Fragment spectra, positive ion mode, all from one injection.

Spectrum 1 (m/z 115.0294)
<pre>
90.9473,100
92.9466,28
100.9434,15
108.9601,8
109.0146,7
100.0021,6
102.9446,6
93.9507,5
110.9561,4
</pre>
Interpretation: Reads as inorganic or metal-containing ion. Eluted at 6.7 min.

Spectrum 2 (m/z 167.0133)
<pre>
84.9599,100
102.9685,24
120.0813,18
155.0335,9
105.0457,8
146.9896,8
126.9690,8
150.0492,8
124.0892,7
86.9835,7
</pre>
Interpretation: Reads as inorganic or metal-containing ion. Eluted at 6.7 min.

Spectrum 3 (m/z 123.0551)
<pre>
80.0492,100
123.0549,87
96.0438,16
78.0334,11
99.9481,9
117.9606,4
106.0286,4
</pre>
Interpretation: [M+H]+ of C6H6N2O, probably Nicotinamide, NC(=O)c1cccnc1. Likely class: Pyridines and derivatives. Eluted at 6.5 min.
Chance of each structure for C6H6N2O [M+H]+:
  Nicotinamide, NC(=O)c1cccnc1 (0.86)
  none of these (0.14)
Peaks:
  m/z 78.0334 C5H4N+ (loss of CH3NO)
  m/z 80.0492 C5H6N+ (loss of HNCO)
  m/z 96.0438 C5H6NO+ (loss of HCN)
  m/z 123.0549 precursor

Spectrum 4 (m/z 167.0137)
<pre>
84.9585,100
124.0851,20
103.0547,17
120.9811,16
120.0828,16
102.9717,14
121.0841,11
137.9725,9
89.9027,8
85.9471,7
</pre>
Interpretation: Reads as inorganic or metal-containing ion. Eluted at 6.7 min.

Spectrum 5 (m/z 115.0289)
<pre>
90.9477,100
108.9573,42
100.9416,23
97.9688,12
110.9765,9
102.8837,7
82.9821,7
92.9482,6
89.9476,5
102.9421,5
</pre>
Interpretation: Reads as inorganic or metal-containing ion. Eluted at 6.8 min.

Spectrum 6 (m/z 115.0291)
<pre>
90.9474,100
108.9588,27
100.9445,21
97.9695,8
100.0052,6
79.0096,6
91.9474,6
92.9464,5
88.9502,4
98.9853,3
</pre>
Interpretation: Reads as inorganic or metal-containing ion. Eluted at 6.8 min.

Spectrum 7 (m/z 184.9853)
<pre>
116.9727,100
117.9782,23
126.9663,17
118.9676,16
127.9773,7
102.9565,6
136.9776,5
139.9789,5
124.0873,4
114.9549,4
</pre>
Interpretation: Reads as inorganic or metal-containing ion. Eluted at 6.2 min.

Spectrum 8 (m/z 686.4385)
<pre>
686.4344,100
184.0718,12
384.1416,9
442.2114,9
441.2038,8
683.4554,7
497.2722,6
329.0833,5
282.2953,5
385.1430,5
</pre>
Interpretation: Not annotated. Eluted at 6.1 min.

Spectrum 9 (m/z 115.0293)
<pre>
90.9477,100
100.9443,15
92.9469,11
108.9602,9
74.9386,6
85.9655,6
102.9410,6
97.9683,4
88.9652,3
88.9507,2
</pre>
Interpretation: Reads as inorganic or metal-containing ion. Eluted at 6.6 min.

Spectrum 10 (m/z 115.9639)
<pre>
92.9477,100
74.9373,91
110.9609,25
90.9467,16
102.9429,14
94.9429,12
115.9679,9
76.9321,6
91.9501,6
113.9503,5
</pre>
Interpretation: Reads as inorganic or metal-containing ion. Eluted at 6.4 min.

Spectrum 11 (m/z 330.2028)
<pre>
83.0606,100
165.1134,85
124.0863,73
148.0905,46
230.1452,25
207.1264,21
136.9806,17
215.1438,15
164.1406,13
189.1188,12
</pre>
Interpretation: Fragments with one fitting formula: 124.0863 C6H10N3+, 83.0606 C4H7N2+. Eluted at 6.1 min.

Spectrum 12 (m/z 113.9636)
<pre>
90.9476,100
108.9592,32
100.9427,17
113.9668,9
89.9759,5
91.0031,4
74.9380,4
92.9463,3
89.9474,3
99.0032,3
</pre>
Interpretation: Reads as inorganic or metal-containing ion. Eluted at 6.5 min.

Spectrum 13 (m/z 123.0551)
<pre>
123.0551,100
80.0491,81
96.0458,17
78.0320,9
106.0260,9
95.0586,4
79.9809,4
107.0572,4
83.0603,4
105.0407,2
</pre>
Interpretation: Tentatively Nicotinamide, NC(=O)c1cccnc1 (C6H6N2O, [M+H]+). Likely class: Pyridines and derivatives. This scan alone may not settle the call. Eluted at 6.1 min.
Chance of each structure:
  Nicotinamide, NC(=O)c1cccnc1 as [M+H]+ (0.57)
  Isonicotinamide, NC(=O)c1ccncc1 as [M+H]+ (0.11)
  pyridin-1-ium-1-carboxamide, NC(=O)[n+]1ccccc1 as [M+H]+ (0.03)
  none of these (0.29)
Peaks:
  m/z 80.0491 C5H6N+ (loss of HNCO)
  m/z 123.0551 precursor

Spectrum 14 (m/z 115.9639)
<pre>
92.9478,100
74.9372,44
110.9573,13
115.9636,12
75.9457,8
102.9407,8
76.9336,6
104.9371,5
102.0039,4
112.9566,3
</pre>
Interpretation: Reads as inorganic or metal-containing ion. Eluted at 6.4 min.

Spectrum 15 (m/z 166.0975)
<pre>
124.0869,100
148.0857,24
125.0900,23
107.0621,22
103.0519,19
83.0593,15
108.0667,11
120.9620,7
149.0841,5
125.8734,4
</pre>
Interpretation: Ion C8H12N3O+, likely [M+H]+ of C8H11N3O; structure open. This scan alone may not settle the call. Eluted at 6.2 min.
Chance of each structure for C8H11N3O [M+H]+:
  N-(4,6-dimethylpyrimidin-2-yl)acetamide, CC(=O)Nc1nc(C)cc(C)n1 (0.17)
  none of these (0.83)
Peaks:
  m/z 83.0593 C4H7N2+ (loss of C4H5NO)
  m/z 124.0869 C6H10N3+ (loss of C2H2O)
  m/z 148.0857 C8H10N3+ (loss of H2O)

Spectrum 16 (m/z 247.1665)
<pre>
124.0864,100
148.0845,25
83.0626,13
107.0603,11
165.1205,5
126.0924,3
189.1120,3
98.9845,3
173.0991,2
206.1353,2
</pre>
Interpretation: Ion formula C12H19N6+; adduct and structure open. This scan alone may not settle the call. Eluted at 6.1 min.
Peaks:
  m/z 107.0603 C6H7N2+
  m/z 124.0864 C6H10N3+

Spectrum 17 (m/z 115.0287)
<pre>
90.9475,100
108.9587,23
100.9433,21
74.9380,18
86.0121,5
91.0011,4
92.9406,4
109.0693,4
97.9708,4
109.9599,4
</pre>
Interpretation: Reads as inorganic or metal-containing ion. Eluted at 6.7 min.

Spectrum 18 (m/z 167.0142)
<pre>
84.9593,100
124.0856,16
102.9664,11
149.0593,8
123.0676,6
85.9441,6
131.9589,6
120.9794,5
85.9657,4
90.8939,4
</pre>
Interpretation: Reads as inorganic or metal-containing ion. Eluted at 6.7 min.

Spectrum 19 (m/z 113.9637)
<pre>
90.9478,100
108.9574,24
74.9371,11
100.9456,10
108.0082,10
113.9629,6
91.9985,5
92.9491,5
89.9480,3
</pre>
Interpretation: Reads as inorganic or metal-containing ion. Eluted at 6.5 min.

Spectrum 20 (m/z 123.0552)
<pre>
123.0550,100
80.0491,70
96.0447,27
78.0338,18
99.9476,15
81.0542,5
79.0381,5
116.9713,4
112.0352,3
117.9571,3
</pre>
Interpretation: [M+H]+ of C6H6N2O, probably Nicotinamide, NC(=O)c1cccnc1. Likely class: Pyridines and derivatives. Eluted at 6.4 min.
Chance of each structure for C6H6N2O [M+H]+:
  Nicotinamide, NC(=O)c1cccnc1 (0.84)
  none of these (0.16)
Peaks:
  m/z 78.0338 C5H4N+ (loss of CH3NO)
  m/z 80.0491 C5H6N+ (loss of HNCO)
  m/z 96.0447 C5H6NO+ (loss of HCN)
  m/z 123.0550 precursor

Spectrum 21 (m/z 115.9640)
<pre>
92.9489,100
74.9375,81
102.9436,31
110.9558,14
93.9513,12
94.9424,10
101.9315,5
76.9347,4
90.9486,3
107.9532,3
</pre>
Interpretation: Reads as inorganic or metal-containing ion. Eluted at 6.4 min.

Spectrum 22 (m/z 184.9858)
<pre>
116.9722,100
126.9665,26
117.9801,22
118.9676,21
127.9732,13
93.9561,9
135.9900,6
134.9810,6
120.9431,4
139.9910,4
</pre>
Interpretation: Reads as inorganic or metal-containing ion. Eluted at 6.3 min.

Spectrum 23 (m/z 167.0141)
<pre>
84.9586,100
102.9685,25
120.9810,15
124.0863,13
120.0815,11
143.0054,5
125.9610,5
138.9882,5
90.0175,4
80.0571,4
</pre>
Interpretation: Reads as inorganic or metal-containing ion. Eluted at 6.8 min.

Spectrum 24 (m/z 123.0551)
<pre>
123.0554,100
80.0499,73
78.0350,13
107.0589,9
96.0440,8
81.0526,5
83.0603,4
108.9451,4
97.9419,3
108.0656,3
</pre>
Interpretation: [M+H]+ of C6H6N2O, probably Nicotinamide, NC(=O)c1cccnc1. This scan alone may not settle the call. Eluted at 6.1 min.
Chance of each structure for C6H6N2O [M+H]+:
  Nicotinamide, NC(=O)c1cccnc1 (0.83)
  Isonicotinamide, NC(=O)c1ccncc1 (0.05)
  none of these (0.12)
Peaks:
  m/z 80.0499 C5H6N+ (loss of HNCO)
  m/z 96.0440 C5H6NO+ (loss of HCN)
  m/z 123.0554 precursor

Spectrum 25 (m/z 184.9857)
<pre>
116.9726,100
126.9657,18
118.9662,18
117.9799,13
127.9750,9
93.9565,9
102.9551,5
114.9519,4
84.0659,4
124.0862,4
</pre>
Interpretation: Reads as inorganic or metal-containing ion. Eluted at 6.2 min.

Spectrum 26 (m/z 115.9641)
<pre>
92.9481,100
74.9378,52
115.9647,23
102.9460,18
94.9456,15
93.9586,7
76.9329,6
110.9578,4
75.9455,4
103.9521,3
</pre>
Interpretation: Reads as inorganic or metal-containing ion. Eluted at 6.2 min.

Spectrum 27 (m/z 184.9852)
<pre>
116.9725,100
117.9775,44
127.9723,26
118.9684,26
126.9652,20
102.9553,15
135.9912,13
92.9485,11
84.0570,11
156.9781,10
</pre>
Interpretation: Reads as inorganic or metal-containing ion. This scan alone may not settle the call. Eluted at 6.4 min.

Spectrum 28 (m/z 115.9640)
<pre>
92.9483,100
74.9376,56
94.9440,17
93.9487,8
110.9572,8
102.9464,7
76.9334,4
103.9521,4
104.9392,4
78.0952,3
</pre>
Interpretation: Reads as inorganic or metal-containing ion. Eluted at 6.2 min.

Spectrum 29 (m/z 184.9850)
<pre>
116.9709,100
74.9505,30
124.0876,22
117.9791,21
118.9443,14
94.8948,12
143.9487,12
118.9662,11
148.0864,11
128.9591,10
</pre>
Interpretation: Reads as inorganic or metal-containing ion. This scan alone may not settle the call. Eluted at 6.4 min.

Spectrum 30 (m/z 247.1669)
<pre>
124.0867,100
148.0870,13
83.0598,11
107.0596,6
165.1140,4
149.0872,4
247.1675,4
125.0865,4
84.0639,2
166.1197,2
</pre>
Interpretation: Best ion formula, uncertain: C12H19N6+. Eluted at 6.2 min.
Peaks:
  m/z 83.0598 C4H7N2+
  m/z 107.0596 C6H7N2+
  m/z 124.0867 C6H10N3+
  m/z 148.0870 C8H10N3+ (loss of C4H9N3)
  m/z 247.1675 precursor

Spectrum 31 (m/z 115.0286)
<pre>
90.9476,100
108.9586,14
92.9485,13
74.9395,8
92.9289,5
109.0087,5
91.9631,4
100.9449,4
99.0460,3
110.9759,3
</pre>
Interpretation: Reads as inorganic or metal-containing ion. Eluted at 6.7 min.

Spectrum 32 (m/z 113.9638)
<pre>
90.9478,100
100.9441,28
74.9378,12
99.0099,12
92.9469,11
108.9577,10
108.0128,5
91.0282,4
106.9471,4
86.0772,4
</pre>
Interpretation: Reads as inorganic or metal-containing ion. Eluted at 6.4 min.

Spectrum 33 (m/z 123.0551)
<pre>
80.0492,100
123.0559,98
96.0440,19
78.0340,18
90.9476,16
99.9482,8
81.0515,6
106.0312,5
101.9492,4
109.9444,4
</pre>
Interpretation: [M+H]+ of C6H6N2O, probably Nicotinamide, NC(=O)c1cccnc1. Eluted at 6.5 min.
Chance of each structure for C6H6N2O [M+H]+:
  Nicotinamide, NC(=O)c1cccnc1 (0.85)
  none of these (0.15)
Peaks:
  m/z 78.0340 C5H4N+ (loss of CH3NO)
  m/z 80.0492 C5H6N+ (loss of HNCO)
  m/z 96.0440 C5H6NO+ (loss of HCN)
  m/z 123.0559 precursor

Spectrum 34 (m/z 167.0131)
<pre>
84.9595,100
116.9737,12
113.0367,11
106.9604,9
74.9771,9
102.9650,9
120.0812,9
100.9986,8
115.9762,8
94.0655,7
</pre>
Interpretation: Reads as inorganic or metal-containing ion. This scan alone may not settle the call. Eluted at 6.7 min.

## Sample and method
Instrument: maXis
Run type: pooled QC
Title: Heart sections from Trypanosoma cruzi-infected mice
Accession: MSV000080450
